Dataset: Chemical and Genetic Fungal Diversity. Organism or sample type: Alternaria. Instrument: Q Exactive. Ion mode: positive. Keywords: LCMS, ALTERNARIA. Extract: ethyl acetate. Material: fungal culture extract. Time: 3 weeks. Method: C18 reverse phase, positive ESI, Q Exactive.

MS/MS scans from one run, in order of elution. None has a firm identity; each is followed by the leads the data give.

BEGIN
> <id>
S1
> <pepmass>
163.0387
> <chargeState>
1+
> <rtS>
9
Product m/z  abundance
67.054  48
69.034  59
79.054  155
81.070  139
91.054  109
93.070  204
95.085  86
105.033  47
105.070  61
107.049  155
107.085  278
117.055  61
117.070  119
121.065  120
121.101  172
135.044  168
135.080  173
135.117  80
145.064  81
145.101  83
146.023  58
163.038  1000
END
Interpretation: Mass differences fit CO to 135.044. Low-mass fragments fit 107.049 C7H7O+, 91.054 C7H7+, 69.034 C4H5O+. Formula: undetermined. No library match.

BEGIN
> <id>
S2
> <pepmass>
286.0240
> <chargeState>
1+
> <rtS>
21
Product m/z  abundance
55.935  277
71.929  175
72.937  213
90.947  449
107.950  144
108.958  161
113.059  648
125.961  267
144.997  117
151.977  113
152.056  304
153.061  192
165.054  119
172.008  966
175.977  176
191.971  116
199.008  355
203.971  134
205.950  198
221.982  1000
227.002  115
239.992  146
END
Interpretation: Likely inorganic or metal-containing ion. Estimated probability 0.80.

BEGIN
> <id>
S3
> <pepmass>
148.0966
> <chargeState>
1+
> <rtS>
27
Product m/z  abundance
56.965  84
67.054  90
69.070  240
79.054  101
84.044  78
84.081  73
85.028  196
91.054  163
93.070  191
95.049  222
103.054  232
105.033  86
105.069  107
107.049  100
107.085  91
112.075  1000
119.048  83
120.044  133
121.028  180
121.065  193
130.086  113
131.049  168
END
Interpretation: Mass differences fit H2O to 130.086, 2 H2O to 112.075. Tentative formulas, best first: C6H14NO3+ 0.72. If right, neutral C6H13NO3, [M+H]+. Under C6H14NO3+: main product ions: 130.086 C6H12NO2+, 112.075 C6H10NO+, 95.049 C6H7O+, 85.028 C4H5O2+, 84.081 C5H10N+, 84.044 C4H6NO+, 69.070 C5H9+, 67.054 C5H7+. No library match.

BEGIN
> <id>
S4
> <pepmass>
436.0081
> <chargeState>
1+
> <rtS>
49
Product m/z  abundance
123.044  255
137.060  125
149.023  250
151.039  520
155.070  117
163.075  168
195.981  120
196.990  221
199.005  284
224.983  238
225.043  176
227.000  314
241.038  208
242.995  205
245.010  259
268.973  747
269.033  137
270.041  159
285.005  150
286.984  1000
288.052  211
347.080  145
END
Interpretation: Low-mass fragments fit 155.070 C8H11O3+, 137.060 C8H9O2+, 123.044 C7H7O2+. Formula: undetermined. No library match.

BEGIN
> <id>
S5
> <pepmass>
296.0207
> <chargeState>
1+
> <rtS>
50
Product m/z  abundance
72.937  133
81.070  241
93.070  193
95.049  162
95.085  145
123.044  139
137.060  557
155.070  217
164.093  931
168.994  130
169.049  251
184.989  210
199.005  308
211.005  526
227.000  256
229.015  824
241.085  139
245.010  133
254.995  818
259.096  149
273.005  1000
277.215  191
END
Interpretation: Likely iron adduct ion: FeC11H14NO5+. Estimated probability 0.66.

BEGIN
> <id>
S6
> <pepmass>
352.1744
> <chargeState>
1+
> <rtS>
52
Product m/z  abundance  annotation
81.070  50  C6H9+
137.060  61  C8H9O2+
140.068  121
153.091  63  C9H13O2+
155.070  1000  C8H11O3+
156.073  34
169.049  63  C8H9O4+
181.086  73  C10H13O3+
198.112  874  C10H16NO3+
199.097  232  C10H15O4+
199.114  32
241.986  121
311.067  88
END
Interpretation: Tentative composition C18H26NO6+. Estimated probability 0.76.

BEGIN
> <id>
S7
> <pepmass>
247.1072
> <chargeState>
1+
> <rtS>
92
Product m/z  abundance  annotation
81.070  106  C6H9+
86.096  113
95.085  135  C7H11+
106.086  106
118.065  211  C8H8N+
123.044  115  C7H7O2+
125.059  112  C7H9O2+
136.076  189  C8H10NO+
145.076  676  C9H9N2+
145.100  116  C11H13+
146.060  182  C9H8NO+
159.116  106  C12H15+ (loss of CN2O3)
187.086  578  C11H11N2O+ (loss of C2H4O2)
187.148  121
191.070  137  C11H11O3+ (loss of C2H4N2)
205.047  133
205.097  1000  C11H13N2O2+ (loss of C2H2O)
213.075  138
219.064  169
223.999  466
229.085  105
242.010  102
END
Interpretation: C13H15N2O3+; most likely C13H14N2O3 as [M+H]+. No structure assigned. Estimated probability 0.86.

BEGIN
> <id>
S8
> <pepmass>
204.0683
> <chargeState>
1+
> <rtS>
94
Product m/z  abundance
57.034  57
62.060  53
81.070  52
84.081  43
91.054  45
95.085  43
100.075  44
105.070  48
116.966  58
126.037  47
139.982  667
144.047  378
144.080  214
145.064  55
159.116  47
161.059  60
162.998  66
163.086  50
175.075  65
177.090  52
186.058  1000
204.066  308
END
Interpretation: Mass differences fit H2O to 186.058, C2H4O2 to 144.047. Low-mass fragments fit 81.070 C6H9+, 62.060 C2H8NO+, 57.034 C3H5O+. Formula: undetermined. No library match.

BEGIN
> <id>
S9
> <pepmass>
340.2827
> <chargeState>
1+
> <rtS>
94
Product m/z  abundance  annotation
55.935  113
57.070  114  C4H9+
60.044  283  C2H6NO+
67.054  120  C5H7+
69.070  304  C5H9+
81.070  354  C6H9+
83.085  241  C6H11+
91.054  102  C7H7+
93.070  127  C7H9+
95.085  299  C7H11+
97.101  282  C7H13+
125.059  452  C7H9O2+
137.059  223  C8H9O2+
139.075  117  C8H11O2+
163.075  123  C10H11O2+
181.086  106  C10H13O3+
276.055  266
277.053  229
280.262  261  C18H34NO+ (loss of C2H4O2)
298.272  581
299.033  319
340.284  1000  C20H38NO3+ precursor
END
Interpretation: Tentative composition C20H38NO3+. Estimated probability 0.59.

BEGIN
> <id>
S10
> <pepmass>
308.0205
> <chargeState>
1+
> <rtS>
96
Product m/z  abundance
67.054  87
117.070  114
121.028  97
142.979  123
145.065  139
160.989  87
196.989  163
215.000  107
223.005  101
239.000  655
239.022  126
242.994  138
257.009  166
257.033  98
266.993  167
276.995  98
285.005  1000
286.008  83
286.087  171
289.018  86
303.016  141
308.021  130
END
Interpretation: Likely metal adduct ion. Estimated probability 0.51.

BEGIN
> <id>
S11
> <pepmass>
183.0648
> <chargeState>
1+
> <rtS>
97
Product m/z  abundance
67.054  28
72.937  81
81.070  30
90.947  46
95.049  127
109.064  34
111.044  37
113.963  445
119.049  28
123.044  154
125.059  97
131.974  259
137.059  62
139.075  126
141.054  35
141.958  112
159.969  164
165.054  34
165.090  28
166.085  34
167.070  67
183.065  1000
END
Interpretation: C9H11O4+; most likely C9H10O4 as [M+H]+. No structure assigned.

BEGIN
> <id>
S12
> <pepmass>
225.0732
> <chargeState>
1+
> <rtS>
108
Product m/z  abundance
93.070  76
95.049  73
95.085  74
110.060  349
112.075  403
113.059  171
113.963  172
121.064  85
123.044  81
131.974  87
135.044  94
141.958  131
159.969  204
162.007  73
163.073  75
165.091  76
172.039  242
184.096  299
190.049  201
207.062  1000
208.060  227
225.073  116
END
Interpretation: C9H14NaO5+; most likely C9H14O5 as [M+Na]+. No structure assigned. Some main peaks are unassigned, so the spectrum may be mixed.

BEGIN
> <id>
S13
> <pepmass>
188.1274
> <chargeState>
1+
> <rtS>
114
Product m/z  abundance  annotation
55.054  81  C4H7+
56.965  73
57.070  526  C4H9+
58.073  81
62.060  105  C2H8NO+
67.054  79  C5H7+
81.070  127  C6H9+
83.085  138  C6H11+
85.065  80  C5H9O+
86.060  1000  C4H8NO+
88.021  87
97.101  264  C7H13+ (loss of C2H5NO3)
102.055  78  C4H8NO2+ (loss of C5H10O)
104.070  281  C4H10NO2+ (loss of C5H8O)
107.085  85  C8H11+ (loss of CH7NO3)
123.080  118  C8H11O+ (loss of CH7NO2)
125.096  282  C8H13O+ (loss of CH5NO2)
137.060  82
137.987  112
144.025  177
153.030  142
165.981  234
END
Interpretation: C9H18NO3+; most likely C9H17NO3 as [M+H]+. No structure assigned. Estimated probability 0.83.

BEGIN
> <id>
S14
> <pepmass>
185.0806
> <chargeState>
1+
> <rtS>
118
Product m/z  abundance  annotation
57.070  386  C4H9+
79.054  135  C6H7+
81.070  336  C6H9+
84.959  315
85.028  206  C4H5O2+
93.070  632  C7H9+ (loss of C2H4O4)
97.065  323  C6H9O+ (loss of C3H4O3)
102.055  347
102.091  370
111.080  117  C7H11O+ (loss of C2H2O3)
121.065  637  C8H9O+ (loss of CH2O2 + H2O)
121.101  298
123.080  158  C8H11O+ (loss of CH2O3)
125.059  665  C7H9O2+ (loss of C2H4O2)
139.039  110  C7H7O3+ (loss of C2H6O)
139.075  1000  C8H11O2+ (loss of CH2O2)
140.079  132
149.059  225  C9H9O2+ (loss of 2 H2O)
166.086  187
167.070  751  C9H11O3+ (loss of H2O)
167.106  181
185.080  186  C9H13O4+ precursor
END
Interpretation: C9H13O4+; most likely C9H12O4 as [M+H]+. No structure assigned. Estimated probability 0.76.

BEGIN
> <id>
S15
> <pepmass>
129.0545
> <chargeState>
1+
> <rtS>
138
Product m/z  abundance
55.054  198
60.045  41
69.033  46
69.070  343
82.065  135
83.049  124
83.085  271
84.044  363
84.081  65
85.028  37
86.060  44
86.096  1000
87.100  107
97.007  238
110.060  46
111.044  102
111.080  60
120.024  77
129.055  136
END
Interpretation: Mass differences fit H2O to 111.044, CH2O2 to 83.049, C2H2O3 to 55.054. Low-mass fragments fit 111.044 C6H7O2+, 84.044 C4H6NO+, 83.049 C5H7O+, 69.070 C5H9+, 55.054 C4H7+. Formula: undetermined. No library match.
